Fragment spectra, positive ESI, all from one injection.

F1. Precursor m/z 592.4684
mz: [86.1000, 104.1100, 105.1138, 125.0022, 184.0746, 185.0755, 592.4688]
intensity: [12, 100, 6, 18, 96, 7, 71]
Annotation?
Composition C32H67NO6P+; not identified further. A better scan would help confirm this. Retention 9.5 min.

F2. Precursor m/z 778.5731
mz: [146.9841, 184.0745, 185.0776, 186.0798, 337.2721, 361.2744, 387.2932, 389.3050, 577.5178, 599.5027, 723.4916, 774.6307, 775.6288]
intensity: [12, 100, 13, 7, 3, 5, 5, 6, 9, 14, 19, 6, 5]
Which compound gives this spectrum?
Ion C45H81NO7P+, likely [M+H]+ of C45H80NO7P; structure open. Retention 9.5 min.
Peak formulas, by exact mass: 146.9841 = C4H4O4P+; 361.2744 = C23H37O3+; 389.3050 = C25H41O3+; 577.5178 = C37H69O4+; 599.5027 = C39H67O4+

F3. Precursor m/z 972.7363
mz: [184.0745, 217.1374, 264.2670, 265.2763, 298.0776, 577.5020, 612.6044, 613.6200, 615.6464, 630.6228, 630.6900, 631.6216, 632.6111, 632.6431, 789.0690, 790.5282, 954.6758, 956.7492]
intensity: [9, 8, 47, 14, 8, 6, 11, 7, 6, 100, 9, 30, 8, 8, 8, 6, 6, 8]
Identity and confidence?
Ion C54H102NO13+, likely [M+H]+ of C54H101NO13; structure open. Likely class: Sphingolipids. Retention 9.5 min.
Peak formulas, by exact mass: 264.2670 = C18H34N+; 298.0776 = C9H16NO10+; 577.5020 = C33H69O7+; 615.6464 = C43H83O+; 630.6228 = C42H80NO2+; 630.6900 = C44H88N+; 790.5282 = C41H76NO13+

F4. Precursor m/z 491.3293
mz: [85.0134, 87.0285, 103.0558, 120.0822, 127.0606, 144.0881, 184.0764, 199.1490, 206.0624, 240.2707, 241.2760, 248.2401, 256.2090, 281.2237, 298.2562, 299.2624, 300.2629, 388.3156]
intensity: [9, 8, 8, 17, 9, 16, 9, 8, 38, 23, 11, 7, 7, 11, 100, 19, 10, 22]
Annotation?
Ion C28H47N2O3S+, likely [M+H]+ of C28H46N2O3S; structure open. Likely class: Carboxylic acids and derivatives. A better scan would help confirm this. Retention 9.5 min.
Peak formulas, by exact mass: 199.1490 = C15H19+; 206.0624 = C11H12NOS+; 256.2090 = C15H30NS+; 281.2237 = C16H29N2O2+; 298.2562 = C18H36NS+; 388.3156 = C26H44S+•
Ranked candidates for C28H46N2O3S [M+H]+: 17% CCCCCCCCCCCCCCCC1NC(C(=O)NC(Cc2ccccc2)C(=O)O)CS1 (in silico); 83% other

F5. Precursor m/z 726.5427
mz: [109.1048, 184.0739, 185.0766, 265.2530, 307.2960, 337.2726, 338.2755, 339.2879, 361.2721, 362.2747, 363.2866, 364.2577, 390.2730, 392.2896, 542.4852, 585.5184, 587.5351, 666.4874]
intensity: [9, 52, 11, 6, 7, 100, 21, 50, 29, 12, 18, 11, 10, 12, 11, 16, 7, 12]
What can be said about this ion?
Tentative composition C41H77NO7P+. Likely class: Glycerophospholipids. Retention 9.6 min.
Peak formulas, by exact mass: 265.2530 = C18H33O+; 337.2726 = C21H37O3+; 339.2879 = C21H39O3+; 361.2721 = C23H37O3+; 392.2896 = C20H43NO4P+; 666.4874 = C38H69NO6P+ loss of C3H8O

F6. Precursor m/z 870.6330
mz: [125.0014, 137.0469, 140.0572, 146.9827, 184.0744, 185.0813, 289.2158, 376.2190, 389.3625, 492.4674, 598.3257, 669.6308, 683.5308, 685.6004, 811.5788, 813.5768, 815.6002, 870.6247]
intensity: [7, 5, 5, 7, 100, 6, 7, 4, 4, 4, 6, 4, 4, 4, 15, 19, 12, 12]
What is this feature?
Tentatively the lipid PC 44:7 (C52H90NO8P, [M+H-H2O]+). Retention 9.6 min.
Peak formulas, by exact mass: 185.0813 = C9H13O4+; 289.2158 = C19H29O2+; 389.3625 = C23H49O4+; 813.5768 = C49H82O7P+ loss of C3H7N; 815.6002 = C49H84O7P+ loss of C3H5N

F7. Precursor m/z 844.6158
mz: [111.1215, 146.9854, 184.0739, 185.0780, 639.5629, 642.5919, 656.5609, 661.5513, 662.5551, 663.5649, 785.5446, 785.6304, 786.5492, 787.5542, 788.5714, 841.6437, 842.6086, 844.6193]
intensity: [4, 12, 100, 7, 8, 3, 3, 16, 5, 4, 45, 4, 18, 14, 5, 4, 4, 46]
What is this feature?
Tentative composition C48H88NNaO7P+. Retention 9.6 min.
Peak formulas, by exact mass: 146.9854 = C4H4O4P+; 785.5446 = C45H79NaO7P+ loss of C3H9N; 787.5542 = C44H79NNaO7P+•; 844.6193 = precursor

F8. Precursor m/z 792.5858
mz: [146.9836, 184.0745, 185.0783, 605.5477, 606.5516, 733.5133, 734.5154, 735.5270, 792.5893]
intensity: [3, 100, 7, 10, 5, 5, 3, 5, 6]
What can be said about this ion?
Tentative composition C46H83NO7P+. A better scan would help confirm this. Retention 9.7 min.
Peak formulas, by exact mass: 605.5477 = C39H73O4+; 733.5133 = C43H74O7P+ loss of C3H9N; 735.5270 = C43H76O7P+ loss of C3H7N; 792.5893 = precursor

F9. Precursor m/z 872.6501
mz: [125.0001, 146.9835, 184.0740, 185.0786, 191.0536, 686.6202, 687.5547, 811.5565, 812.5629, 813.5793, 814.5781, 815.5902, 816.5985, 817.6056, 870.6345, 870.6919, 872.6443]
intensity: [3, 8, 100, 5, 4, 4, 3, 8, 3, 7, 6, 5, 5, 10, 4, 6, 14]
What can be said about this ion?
Tentative composition C52H91NO7P+. A better scan would help confirm this. Retention 9.7 min.
Peak formulas, by exact mass: 146.9835 = C4H4O4P+; 813.5793 = C49H82O7P+ loss of C3H9N; 814.5781 = C48H81NO7P+ loss of C4H10; 815.5902 = C49H84O7P+ loss of C3H7N; 817.6056 = C49H86O7P+ loss of C3H5N; 872.6443 = precursor

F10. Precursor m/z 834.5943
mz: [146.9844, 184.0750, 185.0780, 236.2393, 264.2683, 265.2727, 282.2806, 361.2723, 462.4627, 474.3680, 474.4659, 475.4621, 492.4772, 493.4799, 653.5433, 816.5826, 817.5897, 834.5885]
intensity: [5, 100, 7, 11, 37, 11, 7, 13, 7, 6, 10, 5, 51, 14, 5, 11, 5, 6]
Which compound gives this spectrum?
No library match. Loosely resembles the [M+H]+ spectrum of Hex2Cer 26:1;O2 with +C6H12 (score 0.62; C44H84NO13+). No confident formula. Neutral losses: H2O to 816.5826. Retention 9.7 min.

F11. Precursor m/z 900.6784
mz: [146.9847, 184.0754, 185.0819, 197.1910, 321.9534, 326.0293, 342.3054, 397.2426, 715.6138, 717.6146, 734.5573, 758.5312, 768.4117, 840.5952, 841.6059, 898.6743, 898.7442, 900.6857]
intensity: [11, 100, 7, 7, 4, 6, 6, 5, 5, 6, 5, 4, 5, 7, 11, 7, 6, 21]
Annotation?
Tentative composition C54H95NO7P+. A better scan would help confirm this. Retention 9.7 min.
Peak formulas, by exact mass: 146.9847 = C4H4O4P+; 185.0819 = C9H13O4+; 197.1910 = C13H25O+; 841.6059 = C51H86O7P+ loss of C3H9N; 900.6857 = precursor

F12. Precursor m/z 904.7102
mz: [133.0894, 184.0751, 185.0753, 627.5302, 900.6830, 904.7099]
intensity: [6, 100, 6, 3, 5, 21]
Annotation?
Ion C54H99NO7P+, likely [M+H]+ of C54H98NO7P; structure open. Likely class: Glycerophospholipids. Retention 9.8 min.

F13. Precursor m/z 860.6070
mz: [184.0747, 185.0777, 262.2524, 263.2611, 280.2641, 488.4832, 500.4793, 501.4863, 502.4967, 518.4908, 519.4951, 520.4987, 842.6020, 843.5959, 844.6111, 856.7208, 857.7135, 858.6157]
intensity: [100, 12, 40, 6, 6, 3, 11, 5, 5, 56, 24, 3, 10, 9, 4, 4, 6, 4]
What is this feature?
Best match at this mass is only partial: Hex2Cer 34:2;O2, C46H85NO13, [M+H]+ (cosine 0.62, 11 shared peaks). No confident formula. Neutral losses: H2O to 842.6020. Retention 9.8 min.

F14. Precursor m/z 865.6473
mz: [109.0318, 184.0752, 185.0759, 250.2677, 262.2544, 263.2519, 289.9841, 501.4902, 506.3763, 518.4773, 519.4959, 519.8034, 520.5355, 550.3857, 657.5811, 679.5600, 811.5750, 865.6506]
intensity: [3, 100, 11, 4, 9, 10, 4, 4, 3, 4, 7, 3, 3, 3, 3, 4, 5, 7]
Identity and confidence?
Tentative composition C49H90N2O8P+. Retention 9.9 min.
Peak formulas, by exact mass: 262.2544 = C18H32N+; 519.4959 = C38H63+; 865.6506 = precursor

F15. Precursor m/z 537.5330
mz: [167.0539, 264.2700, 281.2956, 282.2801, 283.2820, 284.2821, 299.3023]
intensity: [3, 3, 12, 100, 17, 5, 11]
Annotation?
Tentatively N-[2-(hexadecanoylamino)ethyl]hexadecanamide, CCCCCCCCCCCCCCCC(=O)NCCNC(=O)CCCCCCCCCCCCCCC or a related isomer (C34H68N2O2, [M+H]+). Likely class: Fatty Acyls. Retention 10.0 min.
Peak formulas, by exact mass: 281.2956 = C18H37N2+; 282.2801 = C18H36NO+
Ranked candidates for C34H68N2O2 [M+H]+: 67% N-[2-(hexadecanoylamino)ethyl]hexadecanamide, CCCCCCCCCCCCCCCC(=O)NCCNC(=O)CCCCCCCCCCCCCCC; 33% other

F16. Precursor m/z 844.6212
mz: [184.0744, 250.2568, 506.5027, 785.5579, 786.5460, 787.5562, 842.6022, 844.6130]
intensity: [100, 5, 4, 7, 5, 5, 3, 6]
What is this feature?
Tentative composition C48H88NNaO7P+. Retention 10.2 min.
Peak formulas, by exact mass: 786.5460 = C44H78NNaO7P+ loss of C4H10; 787.5562 = C45H81NaO7P+ loss of C3H7N; 844.6130 = precursor

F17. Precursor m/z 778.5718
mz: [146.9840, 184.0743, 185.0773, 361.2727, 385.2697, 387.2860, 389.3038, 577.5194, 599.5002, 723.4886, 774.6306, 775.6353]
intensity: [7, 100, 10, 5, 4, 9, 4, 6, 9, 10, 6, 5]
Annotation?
Ion C45H81NO7P+, likely [M+H]+ of C45H80NO7P; structure open. Retention 10.2 min.
Peak formulas, by exact mass: 146.9840 = C4H4O4P+; 361.2727 = C23H37O3+; 577.5194 = C37H69O4+

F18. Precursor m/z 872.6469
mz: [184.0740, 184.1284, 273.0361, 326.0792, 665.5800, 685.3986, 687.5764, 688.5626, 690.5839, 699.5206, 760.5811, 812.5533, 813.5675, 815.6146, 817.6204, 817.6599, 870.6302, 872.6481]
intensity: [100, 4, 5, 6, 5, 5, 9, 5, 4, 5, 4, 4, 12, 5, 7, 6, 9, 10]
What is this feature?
Tentative composition C52H91NO7P+. A better scan would help confirm this. Retention 10.2 min.
Peak formulas, by exact mass: 687.5764 = C47H75O3+; 760.5811 = C49H79NO3P+; 872.6481 = precursor

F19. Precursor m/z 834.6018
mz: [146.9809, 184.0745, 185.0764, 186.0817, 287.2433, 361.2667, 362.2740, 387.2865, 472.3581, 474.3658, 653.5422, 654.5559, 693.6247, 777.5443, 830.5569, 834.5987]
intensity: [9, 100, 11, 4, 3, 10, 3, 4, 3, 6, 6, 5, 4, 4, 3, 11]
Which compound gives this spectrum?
Ion C48H85NO8P+, likely [M+H]+ of C48H84NO8P; structure open. Likely class: Glycerophospholipids. Retention 10.3 min.
Peak formulas, by exact mass: 654.5559 = C39H77NO4P+; 777.5443 = C45H78O8P+ loss of C3H7N; 834.5987 = precursor

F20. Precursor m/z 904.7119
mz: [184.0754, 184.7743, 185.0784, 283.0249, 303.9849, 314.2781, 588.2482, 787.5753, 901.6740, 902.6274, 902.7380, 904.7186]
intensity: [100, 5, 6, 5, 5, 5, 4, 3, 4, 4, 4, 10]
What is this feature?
Tentative composition C54H99NO7P+. Retention 10.3 min.

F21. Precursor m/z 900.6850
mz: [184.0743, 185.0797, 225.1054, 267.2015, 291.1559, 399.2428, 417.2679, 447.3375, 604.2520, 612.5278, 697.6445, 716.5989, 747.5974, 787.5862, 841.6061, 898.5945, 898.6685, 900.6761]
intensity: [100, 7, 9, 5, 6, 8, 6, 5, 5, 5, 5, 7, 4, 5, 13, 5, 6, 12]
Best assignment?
Tentatively the lipid PC O-46:8 (C54H94NO7P, [M+H]+). A better scan would help confirm this. Retention 10.3 min.
Peak formulas, by exact mass: 841.6061 = C51H86O7P+ loss of C3H9N; 900.6761 = precursor

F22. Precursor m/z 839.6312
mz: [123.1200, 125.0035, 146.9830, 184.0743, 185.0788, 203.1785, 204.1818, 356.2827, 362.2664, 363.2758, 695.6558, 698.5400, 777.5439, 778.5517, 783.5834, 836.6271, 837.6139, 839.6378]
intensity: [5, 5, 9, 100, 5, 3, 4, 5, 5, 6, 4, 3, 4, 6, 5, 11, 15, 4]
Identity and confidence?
Ion C47H88N2O8P+, likely [M+NH4]+ of C47H84NO8P; structure open. Likely class: Glycerophospholipids. Retention 10.6 min.

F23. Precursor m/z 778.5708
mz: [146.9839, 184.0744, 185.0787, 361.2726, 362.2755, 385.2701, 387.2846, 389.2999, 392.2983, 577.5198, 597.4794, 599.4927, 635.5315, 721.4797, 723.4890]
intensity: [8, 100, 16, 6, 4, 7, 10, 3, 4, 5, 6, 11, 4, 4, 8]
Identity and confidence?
Ion C45H81NO7P+, likely [M+H]+ of C45H80NO7P; structure open. Likely class: Glycerophospholipids. A better scan would help confirm this. Retention 10.7 min.
Peak formulas, by exact mass: 146.9839 = C4H4O4P+; 361.2726 = C23H37O3+; 385.2701 = C18H42O6P+; 577.5198 = C37H69O4+

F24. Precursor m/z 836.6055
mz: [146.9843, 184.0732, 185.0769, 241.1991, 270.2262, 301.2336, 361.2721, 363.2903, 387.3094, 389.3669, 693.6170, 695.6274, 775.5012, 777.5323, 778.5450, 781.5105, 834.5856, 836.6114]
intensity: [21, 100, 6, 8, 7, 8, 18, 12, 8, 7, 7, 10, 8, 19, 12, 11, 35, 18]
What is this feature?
Tentatively the lipid PC 40:6 (C48H84NO8P, [M+H]+). What was isolated is the M+2 isotope of that ion. Retention 10.8 min.

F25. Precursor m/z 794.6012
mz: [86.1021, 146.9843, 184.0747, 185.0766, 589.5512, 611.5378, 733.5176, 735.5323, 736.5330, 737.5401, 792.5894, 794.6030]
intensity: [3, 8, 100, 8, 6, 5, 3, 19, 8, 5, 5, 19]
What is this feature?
Tentatively the lipid PC O-38:5 (C46H84NO7P, [M+H]+). A better scan would help confirm this. Retention 10.9 min.
Peak formulas, by exact mass: 146.9843 = C4H4O4P+; 611.5378 = C41H71O3+; 735.5323 = C43H76O7P+ loss of C3H9N; 794.6030 = precursor

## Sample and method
Organism: Homo sapiens
Acquired on: maXis
Study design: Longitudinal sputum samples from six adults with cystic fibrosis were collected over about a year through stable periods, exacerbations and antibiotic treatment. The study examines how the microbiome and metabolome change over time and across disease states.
Extract: ethyl acetate and methanol
Method: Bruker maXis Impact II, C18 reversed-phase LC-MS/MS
Material: sputum
Clinical group: cystic fibrosis
Title: Longitudinal CF Sputum Samples
MassIVE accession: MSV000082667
